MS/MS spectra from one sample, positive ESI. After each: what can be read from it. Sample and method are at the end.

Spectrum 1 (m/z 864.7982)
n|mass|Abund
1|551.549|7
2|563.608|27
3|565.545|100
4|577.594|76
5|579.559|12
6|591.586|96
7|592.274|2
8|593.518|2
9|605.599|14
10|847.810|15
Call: Ion formula C54H106NO6+; adduct and structure open. This scan alone may not settle the call. RT 28.6 min.

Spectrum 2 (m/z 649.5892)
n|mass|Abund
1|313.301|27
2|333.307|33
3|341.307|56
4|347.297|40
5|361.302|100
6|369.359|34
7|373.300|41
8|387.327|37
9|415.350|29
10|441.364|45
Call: Best ion formula, uncertain: C45H77O2+. This scan alone may not settle the call. Some main peaks are unassigned, so the spectrum may be mixed. RT 28.7 min.

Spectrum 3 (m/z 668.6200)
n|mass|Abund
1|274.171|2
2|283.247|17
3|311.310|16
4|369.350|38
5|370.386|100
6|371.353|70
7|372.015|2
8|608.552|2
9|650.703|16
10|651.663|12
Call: Best ion formula, uncertain: C41H82NO5+. This scan alone may not settle the call. RT 28.6 min.

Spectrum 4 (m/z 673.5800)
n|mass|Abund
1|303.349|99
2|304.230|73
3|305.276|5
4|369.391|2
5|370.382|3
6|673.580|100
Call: Best ion formula, uncertain: C45H76NaO2+. What was isolated is the M+2 isotope of that ion. RT 28.7 min.

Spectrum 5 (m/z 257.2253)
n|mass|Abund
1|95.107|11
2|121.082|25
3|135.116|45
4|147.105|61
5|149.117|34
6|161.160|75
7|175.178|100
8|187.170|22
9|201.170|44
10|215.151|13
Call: By mass alone: 135.116 C10H15+. RT 28.6 min.

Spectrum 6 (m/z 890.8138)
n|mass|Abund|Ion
1|577.555|12|C38H73O3+
2|589.630|9|
3|591.569|100|C39H75O3+
4|592.287|2|
5|593.537|4|
6|603.579|50|
7|605.554|7|
8|617.608|15|
9|873.825|16|
Call: Best ion formula, uncertain: C56H108NO6+. Confidence 0.55. RT 28.6 min.

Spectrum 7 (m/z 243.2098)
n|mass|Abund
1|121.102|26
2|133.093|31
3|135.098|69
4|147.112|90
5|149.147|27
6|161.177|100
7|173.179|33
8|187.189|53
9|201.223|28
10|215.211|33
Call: Ion formula C18H27+; adduct and structure open. This scan alone may not settle the call. Some main peaks are unassigned, so the spectrum may be mixed. RT 28.6 min.

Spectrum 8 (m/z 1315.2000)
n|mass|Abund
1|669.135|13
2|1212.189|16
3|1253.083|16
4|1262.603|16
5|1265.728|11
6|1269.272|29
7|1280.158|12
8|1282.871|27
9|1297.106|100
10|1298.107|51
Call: Best ion formula, uncertain: C90H156NO4+. Another ion of the same compound would help confirm this. RT 28.6 min.

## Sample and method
Instrument: LTQ Velos ETD
Run type: pooled QC
Method: LC-MS/MS lipidomics, positive mode
Project: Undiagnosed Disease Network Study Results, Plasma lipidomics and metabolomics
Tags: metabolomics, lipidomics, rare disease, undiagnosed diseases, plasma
